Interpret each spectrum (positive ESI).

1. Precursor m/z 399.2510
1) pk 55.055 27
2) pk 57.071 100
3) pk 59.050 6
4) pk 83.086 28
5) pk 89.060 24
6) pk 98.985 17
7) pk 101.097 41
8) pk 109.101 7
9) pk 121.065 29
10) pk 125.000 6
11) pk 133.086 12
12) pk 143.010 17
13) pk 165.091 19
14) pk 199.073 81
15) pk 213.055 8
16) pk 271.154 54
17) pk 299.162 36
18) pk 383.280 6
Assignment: Tentatively Tri(butoxyethyl)phosphate, CCCCOCCOP(=O)(OCCOCCCC)OCCOCCCC (C18H39O7P, [M+H]+). tR 11.0 min.
Assigned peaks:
- 55.055 C4H7+
- 57.071 C4H9+
- 59.050 C3H7O+
- 83.086 C6H11+
- 89.060 C4H9O2+
- 98.985 H4O4P+
- 101.097 C6H13O+
- 109.101 C8H13+
- 121.065 C8H9O+
- 125.000 C2H6O4P+
- 143.010 C2H8O5P+
- 165.091 C10H13O2+
- 199.073 C6H16O5P+
- 299.162 C12H28O6P+ loss of C6H12O
Candidates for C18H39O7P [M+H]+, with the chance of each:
- Tri(butoxyethyl)phosphate, CCCCOCCOP(=O)(OCCOCCCC)OCCOCCCC: 64%
- tris[2-(2-methylpropoxy)ethyl] phosphate, CC(C)COCCOP(=O)(OCCOCC(C)C)OCCOCC(C)C: 3%
- tris(2-butan-2-yloxyethyl) phosphate, CCC(C)OCCOP(=O)(OCCOC(C)CC)OCCOC(C)CC: 3%
- none of these: 30%

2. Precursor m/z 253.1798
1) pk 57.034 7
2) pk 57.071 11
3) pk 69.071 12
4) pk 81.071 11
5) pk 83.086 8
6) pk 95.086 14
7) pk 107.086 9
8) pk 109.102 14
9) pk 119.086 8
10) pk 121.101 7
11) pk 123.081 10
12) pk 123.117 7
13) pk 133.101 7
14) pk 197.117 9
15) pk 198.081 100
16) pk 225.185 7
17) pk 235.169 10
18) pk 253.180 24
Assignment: Ion formula C15H25O3+; adduct and structure open. Some main peaks are unassigned, so the spectrum may be mixed. tR 10.9 min.

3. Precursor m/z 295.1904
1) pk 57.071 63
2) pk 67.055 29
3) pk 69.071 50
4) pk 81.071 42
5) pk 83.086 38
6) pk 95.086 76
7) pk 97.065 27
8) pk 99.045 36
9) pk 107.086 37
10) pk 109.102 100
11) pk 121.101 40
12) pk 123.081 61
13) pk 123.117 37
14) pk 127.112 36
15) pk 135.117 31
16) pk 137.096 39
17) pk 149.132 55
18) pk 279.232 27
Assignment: C17H27O4+; most likely C17H26O4 as [M+H]+. No structure assigned. tR 11.0 min.
Assigned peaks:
- 57.071 C4H9+
- 67.055 C5H7+
- 69.071 C5H9+
- 81.071 C6H9+
- 83.086 C6H11+
- 95.086 C7H11+
- 97.065 C6H9O+ loss of C11H18O3
- 99.045 C5H7O2+ loss of C12H20O2
- 107.086 C8H11+ loss of C9H16O4
- 109.102 C8H13+ loss of C9H14O4
- 123.117 C9H15+ loss of C8H12O4
- 127.112 C8H15O+ loss of C9H12O3
- 135.117 C10H15+ loss of C7H12O4
- 149.132 C11H17+ loss of C6H10O4

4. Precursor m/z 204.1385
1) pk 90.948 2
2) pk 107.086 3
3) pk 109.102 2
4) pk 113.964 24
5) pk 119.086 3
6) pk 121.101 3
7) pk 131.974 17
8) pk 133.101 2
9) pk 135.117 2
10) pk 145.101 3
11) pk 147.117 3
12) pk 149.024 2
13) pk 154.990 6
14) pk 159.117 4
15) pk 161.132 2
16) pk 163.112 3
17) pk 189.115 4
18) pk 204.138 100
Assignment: Best ion formula, uncertain: C13H18NO+. This scan alone may not settle the call. tR 11.0 min.

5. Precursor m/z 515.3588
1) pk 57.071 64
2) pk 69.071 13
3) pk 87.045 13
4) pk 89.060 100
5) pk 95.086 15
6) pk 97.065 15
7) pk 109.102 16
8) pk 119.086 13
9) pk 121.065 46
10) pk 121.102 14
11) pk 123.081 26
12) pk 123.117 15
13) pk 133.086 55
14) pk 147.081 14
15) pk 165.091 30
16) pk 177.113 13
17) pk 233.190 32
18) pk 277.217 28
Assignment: Tentatively CC(C)(C)CC(C)(C)c1ccc(OCCOCCOCCOCCOCCOCCOCCO)cc1 (C28H50O8, [M+H]+). tR 10.7 min.
Assigned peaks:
- 57.071 C4H9+
- 69.071 C5H9+
- 87.045 C4H7O2+
- 95.086 C7H11+
- 97.065 C6H9O+
- 109.102 C8H13+
- 119.086 C9H11+
- 121.065 C8H9O+
- 123.117 C9H15+
- 147.081 C10H11O+
- 165.091 C10H13O2+
- 233.190 C16H25O+
- 277.217 C18H29O2+
Candidates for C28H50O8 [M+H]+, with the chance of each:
- CC(C)(C)CC(C)(C)c1ccc(OCCOCCOCCOCCOCCOCCOCCO)cc1: 69%
- none of these: 31%

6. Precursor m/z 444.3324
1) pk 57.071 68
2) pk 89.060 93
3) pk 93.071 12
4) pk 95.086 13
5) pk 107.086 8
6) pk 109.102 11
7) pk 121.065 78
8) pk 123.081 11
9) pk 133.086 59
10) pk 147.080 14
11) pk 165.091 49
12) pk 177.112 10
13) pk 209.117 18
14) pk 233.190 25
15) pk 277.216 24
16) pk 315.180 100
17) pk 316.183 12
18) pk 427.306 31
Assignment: [M+NH4]+ of C24H42O6, probably CC(C)(C)CC(C)(C)c1ccc(OCCOCCOCCOCCOCCO)cc1. tR 10.8 min.
Assigned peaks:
- 57.071 C4H9+ (*C(C)(C)C)
- 93.071 C7H9+
- 95.086 C7H11+
- 107.086 C8H11+
- 109.102 C8H13+
- 121.065 C8H9O+
- 147.080 C10H11O+
- 165.091 C10H13O2+
- 209.117 C12H17O3+
- 233.190 C16H25O+ (*CCOc1ccc(C(C)(C)CC(C)(C)C)cc1)
- 315.180 C16H27O6+ (*c1ccc(OCCOCCOCCOCCOCCO)cc1)
- 427.306 C24H43O6+ loss of NH3
Candidates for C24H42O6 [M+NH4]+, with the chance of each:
- CC(C)(C)CC(C)(C)c1ccc(OCCOCCOCCOCCOCCO)cc1: 75%
- none of these: 25%

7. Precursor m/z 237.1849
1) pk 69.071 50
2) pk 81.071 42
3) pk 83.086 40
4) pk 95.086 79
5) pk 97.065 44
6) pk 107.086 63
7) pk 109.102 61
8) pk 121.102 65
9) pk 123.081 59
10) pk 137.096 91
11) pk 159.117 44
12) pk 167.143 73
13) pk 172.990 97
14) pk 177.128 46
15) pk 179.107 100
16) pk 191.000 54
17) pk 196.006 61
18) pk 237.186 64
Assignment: C15H25O2+; most likely C15H24O2 as [M+H]+. No structure assigned. tR 10.9 min.
Assigned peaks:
- 69.071 C5H9+ loss of C10H16O2
- 81.071 C6H9+ loss of C9H16O2
- 83.086 C6H11+ loss of C9H14O2
- 95.086 C7H11+ loss of C8H14O2
- 97.065 C6H9O+ loss of C9H16O
- 107.086 C8H11+ loss of C7H14O2
- 109.102 C8H13+ loss of C7H12O2
- 159.117 C12H15+ loss of C3H10O2
- 167.143 C11H19O+ loss of C4H6O
- 177.128 C12H17O+ loss of C3H8O
- 179.107 C11H15O2+ loss of C4H10
- 237.186 C15H25O2+ (precursor)

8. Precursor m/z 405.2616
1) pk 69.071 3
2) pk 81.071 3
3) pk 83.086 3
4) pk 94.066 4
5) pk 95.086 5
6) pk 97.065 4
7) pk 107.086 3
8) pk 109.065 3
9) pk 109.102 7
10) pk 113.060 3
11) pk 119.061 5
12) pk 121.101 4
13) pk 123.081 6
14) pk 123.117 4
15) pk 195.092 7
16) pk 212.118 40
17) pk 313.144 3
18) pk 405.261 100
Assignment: Best ion formula, uncertain: C22H38NaO5+. tR 11.0 min.
Assigned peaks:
- 69.071 C5H9+
- 81.071 C6H9+
- 83.086 C6H11+
- 95.086 C7H11+
- 97.065 C6H9O+
- 107.086 C8H11+
- 109.065 C7H9O+
- 109.102 C8H13+
- 113.060 C6H9O2+
- 123.117 C9H15+
- 405.261 C22H38NaO5+ (precursor)

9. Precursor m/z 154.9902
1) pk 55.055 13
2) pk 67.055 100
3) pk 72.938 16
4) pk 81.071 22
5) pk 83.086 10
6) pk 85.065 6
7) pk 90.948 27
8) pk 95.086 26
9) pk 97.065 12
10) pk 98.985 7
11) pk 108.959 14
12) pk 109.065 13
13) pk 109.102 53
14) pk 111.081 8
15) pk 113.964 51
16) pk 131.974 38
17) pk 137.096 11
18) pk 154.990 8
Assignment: Likely iron adduct ion: FeC4H7N2O+. tR 10.9 min.

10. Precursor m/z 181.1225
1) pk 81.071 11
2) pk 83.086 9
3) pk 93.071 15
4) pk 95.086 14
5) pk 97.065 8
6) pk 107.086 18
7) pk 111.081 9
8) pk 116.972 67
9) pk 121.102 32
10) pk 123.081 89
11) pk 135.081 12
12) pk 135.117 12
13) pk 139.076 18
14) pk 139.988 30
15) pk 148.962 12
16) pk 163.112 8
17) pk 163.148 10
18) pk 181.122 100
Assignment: C11H17O2+; most likely C11H16O2 as [M+H]+. No structure assigned. tR 10.6 min.
Assigned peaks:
- 81.071 C6H9+ loss of C5H8O2
- 83.086 C6H11+ loss of C5H6O2
- 93.071 C7H9+ loss of C4H8O2
- 95.086 C7H11+ loss of C4H6O2
- 97.065 C6H9O+ loss of C5H8O
- 107.086 C8H11+ loss of C3H6O2
- 111.081 C7H11O+ loss of C4H6O
- 135.081 C9H11O+ loss of C2H6O
- 135.117 C10H15+ loss of CH2O2
- 139.076 C8H11O2+ loss of C3H6
- 163.112 C11H15O+ loss of H2O
- 181.122 C11H17O2+ (precursor)
Candidates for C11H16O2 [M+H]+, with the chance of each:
- Dihydroactinidiolide, CC1(C)CCCC2(C)OC(=O)C=C12: 10%
- none of these: 90%

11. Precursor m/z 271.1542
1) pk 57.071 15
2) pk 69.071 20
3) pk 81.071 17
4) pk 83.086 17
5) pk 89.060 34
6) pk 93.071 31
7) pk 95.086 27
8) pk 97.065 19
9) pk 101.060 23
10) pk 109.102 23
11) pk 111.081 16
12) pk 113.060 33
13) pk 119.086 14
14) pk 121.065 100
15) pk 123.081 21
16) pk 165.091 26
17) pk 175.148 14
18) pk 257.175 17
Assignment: Best ion formula, uncertain: C14H23O5+. tR 11.0 min.
Assigned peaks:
- 57.071 C4H9+
- 69.071 C5H9+
- 81.071 C6H9+ loss of C8H14O5
- 83.086 C6H11+ loss of C8H12O5
- 89.060 C4H9O2+ loss of C10H14O3
- 93.071 C7H9+ loss of C7H14O5
- 95.086 C7H11+ loss of C7H12O5
- 97.065 C6H9O+ loss of C8H14O4
- 101.060 C5H9O2+ loss of C9H14O3
- 109.102 C8H13+ loss of C6H10O5
- 111.081 C7H11O+ loss of C7H12O4
- 113.060 C6H9O2+ loss of C8H14O3
- 119.086 C9H11+ loss of C5H12O5
- 121.065 C8H9O+ loss of C6H14O4
- 165.091 C10H13O2+ loss of C4H10O3
- 175.148 C13H19+ loss of CH4O5

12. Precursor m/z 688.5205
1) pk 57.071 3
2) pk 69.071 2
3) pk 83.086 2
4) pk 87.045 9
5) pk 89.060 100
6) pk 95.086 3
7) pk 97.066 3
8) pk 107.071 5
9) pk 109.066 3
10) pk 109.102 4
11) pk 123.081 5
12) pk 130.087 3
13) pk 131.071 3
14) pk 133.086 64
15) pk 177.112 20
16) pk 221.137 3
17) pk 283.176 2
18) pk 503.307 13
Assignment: C34H74NO12+; most likely C34H70O12 as [M+NH4]+. No structure assigned. tR 10.8 min.
Assigned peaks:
- 87.045 C4H7O2+
- 89.060 C4H9O2+
- 107.071 C4H11O3+
- 109.102 C8H13+
- 177.112 C8H17O4+
- 503.307 C22H47O12+ loss of C12H27N
Candidates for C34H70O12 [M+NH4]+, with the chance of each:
- CCCCCCCCCCCCOCCOCCOCCOCCOCCOCCOCCOCCOCCOCCOCCO: 36%
- CCCCCCCCCCC(C)OCCOCCOCCOCCOCCOCCOCCOCCOCCOCCOCCO (in silico): 4%
- none of these: 60%

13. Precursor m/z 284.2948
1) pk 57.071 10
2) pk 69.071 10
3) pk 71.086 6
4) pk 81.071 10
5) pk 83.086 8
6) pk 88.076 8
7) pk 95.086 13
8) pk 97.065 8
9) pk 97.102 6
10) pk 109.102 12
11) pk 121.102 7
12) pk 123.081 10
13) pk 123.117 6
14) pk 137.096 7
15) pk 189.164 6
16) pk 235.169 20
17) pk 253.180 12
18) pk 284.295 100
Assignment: Ion formula C18H38NO+; adduct and structure open. tR 11.0 min.
Assigned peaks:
- 57.071 C4H9+
- 69.071 C5H9+
- 71.086 C5H11+
- 81.071 C6H9+
- 83.086 C6H11+
- 95.086 C7H11+ loss of C11H27NO
- 97.065 C6H9O+ loss of C12H29N
- 97.102 C7H13+ loss of C11H25NO
- 109.102 C8H13+ loss of C10H25NO
- 123.117 C9H15+ loss of C9H23NO
- 284.295 C18H38NO+ (precursor)

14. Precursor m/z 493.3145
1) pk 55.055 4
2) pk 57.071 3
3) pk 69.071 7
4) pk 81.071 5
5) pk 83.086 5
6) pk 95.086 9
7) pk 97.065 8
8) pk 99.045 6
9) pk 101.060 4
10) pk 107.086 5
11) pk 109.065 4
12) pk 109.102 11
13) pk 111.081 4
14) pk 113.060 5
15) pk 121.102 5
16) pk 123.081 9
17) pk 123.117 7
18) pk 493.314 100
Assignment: Tentatively CC(C)(C)CC(C)(C)c1ccc(OCCOCCOCCOCCOCCOCCO)cc1 (C26H46O7, [M+Na]+). Another ion of the same compound would help confirm this. tR 11.0 min.
Assigned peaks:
- 55.055 C4H7+
- 57.071 C4H9+
- 69.071 C5H9+
- 81.071 C6H9+
- 83.086 C6H11+
- 95.086 C7H11+
- 97.065 C6H9O+
- 99.045 C5H7O2+
- 101.060 C5H9O2+
- 107.086 C8H11+
- 109.065 C7H9O+
- 109.102 C8H13+
- 111.081 C7H11O+
- 113.060 C6H9O2+
- 123.117 C9H15+
- 493.314 C26H46NaO7+ (precursor)

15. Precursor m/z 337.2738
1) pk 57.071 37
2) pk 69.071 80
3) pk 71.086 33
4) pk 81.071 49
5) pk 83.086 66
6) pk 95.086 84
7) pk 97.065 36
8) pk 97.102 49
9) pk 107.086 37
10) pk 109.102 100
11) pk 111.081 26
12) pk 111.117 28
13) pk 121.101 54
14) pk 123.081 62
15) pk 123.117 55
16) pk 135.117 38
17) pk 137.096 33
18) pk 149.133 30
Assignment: Likely the lipid MG 18:2 (C21H38O4, [M+H-H2O]+). tR 10.9 min.
Assigned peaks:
- 57.071 C4H9+
- 69.071 C5H9+
- 71.086 C5H11+
- 81.071 C6H9+
- 83.086 C6H11+
- 95.086 C7H11+
- 97.065 C6H9O+
- 97.102 C7H13+
- 107.086 C8H11+
- 109.102 C8H13+
- 111.081 C7H11O+
- 111.117 C8H15+
- 123.117 C9H15+
- 135.117 C10H15+
- 149.133 C11H17+ loss of C10H20O3

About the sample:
Listed for the study as a whole: Synechococcus, environmental samples
Instrument: Q Exactive
Sample: method: Pos mode, MS2
Study: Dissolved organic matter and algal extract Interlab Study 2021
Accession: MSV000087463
